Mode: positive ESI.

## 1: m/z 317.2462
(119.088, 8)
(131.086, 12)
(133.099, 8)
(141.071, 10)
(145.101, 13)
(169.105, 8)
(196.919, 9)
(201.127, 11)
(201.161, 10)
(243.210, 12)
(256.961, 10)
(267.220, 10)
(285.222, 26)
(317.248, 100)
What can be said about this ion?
Composition C21H33O2+; not identified further. Eluted at 116 s.

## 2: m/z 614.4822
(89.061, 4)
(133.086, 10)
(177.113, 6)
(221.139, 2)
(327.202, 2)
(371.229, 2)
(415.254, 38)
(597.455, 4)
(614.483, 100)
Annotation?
Likely formula C31H64O10 ([M+NH4]+, ion C31H68NO10+). Eluted at 118 s.
Candidates for C31H64O10 [M+NH4]+, with the chance of each: CCCCCCCCCCCCCOCCOCCOCCOCCOCCOCCOCCOCCOCCO 5% | CCCCCCCC(CCCCC)OCCOCCOCCOCCOCCOCCOCCOCCOCCO 5% | CCCCCCCCCCCC(C)OCCOCCOCCOCCOCCOCCOCCOCCOCCO (in silico) 3% | other 87%
Peaks: 133.086 C6H13O3+ | 177.113 C8H17O4+ | 221.139 C10H21O5+ | 327.202 C14H31O8+ | 371.229 C16H35O9+ | 415.254 C18H39O10+ | 597.455 C31H65O10+ (loss of NH3) | 614.483 C31H68NO10+ precursor

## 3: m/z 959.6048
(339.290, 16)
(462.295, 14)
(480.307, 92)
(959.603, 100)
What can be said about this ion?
Tentative composition C46H93N2O14P2+. Likely class: Glycerophospholipids. Eluted at 118 s.
Peaks: 339.290 C21H39O3+ | 480.307 C23H47NO7P+ | 959.603 C46H93N2O14P2+ precursor

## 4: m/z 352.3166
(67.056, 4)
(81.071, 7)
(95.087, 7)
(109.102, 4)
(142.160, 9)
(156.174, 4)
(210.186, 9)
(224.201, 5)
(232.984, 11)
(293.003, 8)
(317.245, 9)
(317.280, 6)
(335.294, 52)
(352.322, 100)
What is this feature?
Precursor loses H2O + NH3 to 317.280. Low-mass fragments fit 156.174 C10H22N+, 142.160 C9H20N+, 109.102 C8H13+, 95.087 C7H11+. Ranked ion formulas (unconfirmed): C20H43NNaO2+, score 0.15. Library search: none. Eluted at 122 s.

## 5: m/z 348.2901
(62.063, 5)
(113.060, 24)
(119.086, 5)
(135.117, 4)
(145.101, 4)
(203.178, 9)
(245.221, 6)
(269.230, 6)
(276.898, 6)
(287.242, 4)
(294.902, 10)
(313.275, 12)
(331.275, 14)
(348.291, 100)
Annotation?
Tentative composition C22H38NO2+. Eluted at 124 s.
Peaks: 113.060 C6H9O2+ | 119.086 C9H11+ | 135.117 C10H15+ | 145.101 C11H13+ | 203.178 C15H23+ | 313.275 C22H35N+• | 348.291 C22H38NO2+ precursor

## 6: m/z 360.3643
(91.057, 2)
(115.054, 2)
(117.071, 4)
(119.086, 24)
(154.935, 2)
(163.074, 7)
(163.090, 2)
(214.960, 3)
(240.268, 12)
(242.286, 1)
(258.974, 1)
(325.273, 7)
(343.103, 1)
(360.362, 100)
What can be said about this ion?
Likely formula C25H46N ([M]+, ion C25H46N+). Likely class: Benzene and substituted derivatives. Eluted at 126 s.
Candidates for C25H46N [M]+, with the chance of each: (4-ethylphenyl)methyl-dimethyl-tetradecylazanium, CCCCCCCCCCCCCC[N+](C)(C)Cc1ccc(CC)cc1 44% | other 56%
Peaks: 117.071 C9H9+ | 119.086 C9H11+ | 240.268 C16H34N+ | 242.286 C16H36N+ | 360.362 C25H46N+ precursor

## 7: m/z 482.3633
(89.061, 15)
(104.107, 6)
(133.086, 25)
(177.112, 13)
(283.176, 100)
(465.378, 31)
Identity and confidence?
Low-mass fragments fit 104.107 C5H14NO+, 89.061 C4H9O2+. Formula: undetermined. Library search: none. Eluted at 127 s.

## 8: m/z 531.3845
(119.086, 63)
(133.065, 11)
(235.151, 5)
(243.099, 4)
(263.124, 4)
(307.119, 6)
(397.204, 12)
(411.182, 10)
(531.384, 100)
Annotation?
Likely formula C27H56O8 ([M+Na]+, ion C27H56NaO8+). Likely class: Organooxygen compounds. Another ion of the same compound would help confirm this. Eluted at 127 s.
Peaks: 119.086 C9H11+ | 133.065 C9H9O+ | 531.384 C27H56NaO8+ precursor

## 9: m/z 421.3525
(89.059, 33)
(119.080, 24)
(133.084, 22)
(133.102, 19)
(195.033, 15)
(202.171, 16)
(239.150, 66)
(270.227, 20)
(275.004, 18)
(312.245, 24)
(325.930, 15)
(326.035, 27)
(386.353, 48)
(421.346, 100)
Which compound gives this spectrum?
Low-mass fragments fit 133.102 C10H13+, 89.059 C4H9O2+. Formula: undetermined. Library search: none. Eluted at 131 s.

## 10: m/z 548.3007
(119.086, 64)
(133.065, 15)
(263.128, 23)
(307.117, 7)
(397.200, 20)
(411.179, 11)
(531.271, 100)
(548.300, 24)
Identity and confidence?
Likely formula C33H38O6 ([M+NH4]+, ion C33H42NO6+). Eluted at 132 s.
Peaks: 119.086 C9H11+ | 133.065 C9H9O+ | 263.128 C15H19O4+ | 307.117 C16H19O6+ | 397.200 C24H29O5+ | 411.179 C24H27O6+ | 531.271 C33H39O6+ (loss of NH3) | 548.300 C33H42NO6+ precursor

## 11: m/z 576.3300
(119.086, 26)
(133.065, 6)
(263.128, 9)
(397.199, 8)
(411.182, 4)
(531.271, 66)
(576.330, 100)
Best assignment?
Low-mass fragments fit 119.086 C9H11+. Ranked ion formulas (unconfirmed): C35H46NO6+, score 0.42. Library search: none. Eluted at 133 s.

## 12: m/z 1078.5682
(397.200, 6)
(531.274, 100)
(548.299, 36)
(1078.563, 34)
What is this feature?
Tentative composition C66H80NO12+. Another ion of the same compound would help confirm this. Some main peaks are unassigned, so the spectrum may be mixed. Eluted at 135 s.

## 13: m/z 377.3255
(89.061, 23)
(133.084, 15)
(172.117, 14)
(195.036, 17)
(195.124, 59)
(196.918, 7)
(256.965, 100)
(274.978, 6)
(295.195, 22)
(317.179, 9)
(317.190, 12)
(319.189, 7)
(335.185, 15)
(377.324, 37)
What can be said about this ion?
Tentative composition C21H45O5+. Eluted at 136 s.

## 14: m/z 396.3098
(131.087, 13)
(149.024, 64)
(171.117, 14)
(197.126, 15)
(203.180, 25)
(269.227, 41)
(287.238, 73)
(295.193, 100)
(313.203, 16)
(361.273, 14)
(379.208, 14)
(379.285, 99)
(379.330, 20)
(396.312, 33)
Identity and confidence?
Tentative composition C23H42NO4+. Eluted at 137 s.
Peaks: 149.024 C8H5O3+ | 171.117 C13H15+ | 203.180 C15H23+ | 269.227 C20H29+ | 287.238 C20H31O+ | 361.273 C23H37O3+ (loss of H2O + NH3) | 379.285 C23H39O4+ (loss of NH3) | 396.312 C23H42NO4+ precursor

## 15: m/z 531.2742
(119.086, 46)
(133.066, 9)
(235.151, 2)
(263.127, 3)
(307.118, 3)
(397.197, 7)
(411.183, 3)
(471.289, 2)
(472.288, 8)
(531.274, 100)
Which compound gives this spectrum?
Tentative composition C33H39O6+. Another ion of the same compound would help confirm this. Eluted at 137 s.
Peaks: 119.086 C9H11+ | 133.066 C9H9O+ | 263.127 C15H19O4+ | 307.118 C16H19O6+ | 397.197 C31H25+ | 411.183 C24H27O6+ | 531.274 C33H39O6+ precursor

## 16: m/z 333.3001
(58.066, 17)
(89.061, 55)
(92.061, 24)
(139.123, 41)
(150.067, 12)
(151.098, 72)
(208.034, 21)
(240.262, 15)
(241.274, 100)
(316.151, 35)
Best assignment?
Tentative composition C19H41O4+. A better scan would help confirm this. Eluted at 139 s.

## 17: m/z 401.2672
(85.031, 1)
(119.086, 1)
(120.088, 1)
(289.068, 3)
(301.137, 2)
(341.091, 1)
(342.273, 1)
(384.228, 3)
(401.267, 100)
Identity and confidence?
Tentative composition C23H38NaO4+. Another ion of the same compound would help confirm this. Eluted at 139 s.

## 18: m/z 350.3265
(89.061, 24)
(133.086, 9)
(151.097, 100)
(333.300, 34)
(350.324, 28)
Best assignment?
[M+NH4]+ of C19H40O4; a weak lead is 2-[2-(2-tridecoxyethoxy)ethoxy]ethanol, CCCCCCCCCCCCCOCCOCCOCCO or something close to it. Likely class: Organooxygen compounds. Eluted at 141 s.
Candidates for C19H40O4 [M+NH4]+, with the chance of each: 2-[2-(2-tridecoxyethoxy)ethoxy]ethanol, CCCCCCCCCCCCCOCCOCCOCCO 51% | other 49%
Peaks: 151.097 C6H15O4+ | 333.300 C19H41O4+ (loss of NH3) | 350.324 C19H44NO4+ precursor

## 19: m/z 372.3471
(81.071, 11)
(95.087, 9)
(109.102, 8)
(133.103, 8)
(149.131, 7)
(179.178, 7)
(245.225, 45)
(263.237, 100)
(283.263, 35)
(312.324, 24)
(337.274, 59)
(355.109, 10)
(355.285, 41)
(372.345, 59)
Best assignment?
Low-mass fragments fit 109.102 C8H13+, 81.071 C6H9+. Formula: undetermined. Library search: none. Eluted at 142 s.

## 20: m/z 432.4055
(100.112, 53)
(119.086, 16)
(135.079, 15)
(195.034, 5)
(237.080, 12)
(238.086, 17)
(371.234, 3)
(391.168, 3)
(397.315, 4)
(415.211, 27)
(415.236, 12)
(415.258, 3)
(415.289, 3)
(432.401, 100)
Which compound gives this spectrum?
Low-mass fragments fit 119.086 C9H11+, 100.112 C6H14N+. Formula: undetermined. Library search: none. Eluted at 142 s.

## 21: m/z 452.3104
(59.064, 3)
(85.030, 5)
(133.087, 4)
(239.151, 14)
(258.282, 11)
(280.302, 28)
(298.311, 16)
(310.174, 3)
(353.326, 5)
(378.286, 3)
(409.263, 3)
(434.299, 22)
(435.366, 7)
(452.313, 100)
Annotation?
Ranked ion formulas (unconfirmed): C24H42N3O5+, score 0.63. The first would be C24H41N3O5 as [M+H]+. If C24H42N3O5+: fragment formulas: 434.299 C24H40N3O4+, 280.302 C19H38N+. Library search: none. Eluted at 142 s.

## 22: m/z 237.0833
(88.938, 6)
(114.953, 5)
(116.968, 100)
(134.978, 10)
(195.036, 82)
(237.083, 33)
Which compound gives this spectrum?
Reads as calcium adduct ion (CaC8H21O3S+). Eluted at 144 s.

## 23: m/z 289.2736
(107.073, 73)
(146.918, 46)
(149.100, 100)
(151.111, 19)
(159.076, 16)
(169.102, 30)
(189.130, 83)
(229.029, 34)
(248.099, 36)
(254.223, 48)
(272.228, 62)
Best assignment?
Tentative composition C17H37O3+. A better scan would help confirm this. Eluted at 147 s.

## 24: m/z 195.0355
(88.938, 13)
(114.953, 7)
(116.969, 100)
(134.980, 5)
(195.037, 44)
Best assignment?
Reads as inorganic or metal-containing ion. Eluted at 149 s.

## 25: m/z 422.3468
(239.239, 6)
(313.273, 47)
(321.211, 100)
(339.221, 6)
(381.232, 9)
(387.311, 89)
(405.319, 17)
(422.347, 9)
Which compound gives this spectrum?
Composition C22H48NO6+; not identified further. Likely class: Glycerolipids. Eluted at 150 s.
Peaks: 313.273 C19H37O3+ | 387.311 C22H43O5+ (loss of H2O + NH3) | 405.319 C22H45O6+ (loss of NH3) | 422.347 C22H48NO6+ precursor

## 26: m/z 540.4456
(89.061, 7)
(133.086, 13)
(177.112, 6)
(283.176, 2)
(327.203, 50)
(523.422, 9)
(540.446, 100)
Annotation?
Likely formula C28H58O8 ([M+NH4]+, ion C28H62NO8+). Eluted at 151 s.
Candidates for C28H58O8 [M+NH4]+, with the chance of each: CCCCCCCCCCCCCCOCCOCCOCCOCCOCCOCCOCCO 26% | CCCCCCCCCCCCC(C)OCCOCCOCCOCCOCCOCCOCCO (in silico) 6% | other 68%
Peaks: 283.176 C12H27O7+ | 327.203 C14H31O8+ | 523.422 C28H59O8+ (loss of NH3) | 540.446 C28H62NO8+ precursor

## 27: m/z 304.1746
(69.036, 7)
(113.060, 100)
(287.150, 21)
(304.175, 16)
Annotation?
[M+NH4]+ of C14H22O6; a weak lead is C=C(C)C(=O)OCCOCCOCCOC(=O)C(=C)C or something close to it. Likely class: Carboxylic acids and derivatives. Eluted at 152 s.
Candidates for C14H22O6 [M+NH4]+, with the chance of each: C=C(C)C(=O)OCCOCCOCCOC(=O)C(=C)C 47% | other 53%
Peaks: 113.060 C6H9O2+ | 287.150 C14H23O6+ (loss of NH3) | 304.175 C14H26NO6+ precursor

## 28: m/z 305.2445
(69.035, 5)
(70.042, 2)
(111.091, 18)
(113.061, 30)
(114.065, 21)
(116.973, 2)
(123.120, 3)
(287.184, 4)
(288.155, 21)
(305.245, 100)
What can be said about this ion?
Tentative composition C18H34NaO2+. Another ion of the same compound would help confirm this. Eluted at 152 s.

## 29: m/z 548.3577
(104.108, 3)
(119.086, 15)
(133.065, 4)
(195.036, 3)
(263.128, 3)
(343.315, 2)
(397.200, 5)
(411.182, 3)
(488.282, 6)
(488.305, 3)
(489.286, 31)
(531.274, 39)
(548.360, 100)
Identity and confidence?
Tentative composition C26H54NNaO7P+. What was isolated is the M+2 isotope of that ion. Eluted at 153 s.

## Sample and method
Sample origin: Mus musculus
Run details: method: QTOF positive mode; strain: BKS (C57BLKS/J); treatment: control diet; genotype: db/+ heterozygote; time: 36 weeks of age; material: sciatic nerve
Title: Metabolomics Workbench ST000780 - GNPS - High fat diet and sciatic nerves functions
Keywords: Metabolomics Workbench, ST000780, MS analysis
